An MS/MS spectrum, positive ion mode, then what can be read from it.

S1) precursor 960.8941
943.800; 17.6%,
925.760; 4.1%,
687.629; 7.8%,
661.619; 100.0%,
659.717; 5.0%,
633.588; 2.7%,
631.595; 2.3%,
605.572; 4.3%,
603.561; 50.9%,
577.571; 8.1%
Ion formula C61H118NO6+; adduct and structure open. Observed at 29.8 min.

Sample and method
Sample origin: Homo sapiens
Acquired on: LTQ Velos ETD
Material: blood plasma
Clinical group: undiagnosed disease network participant (proband or relative)
Method: LC-MS/MS lipidomics positive mode
Study: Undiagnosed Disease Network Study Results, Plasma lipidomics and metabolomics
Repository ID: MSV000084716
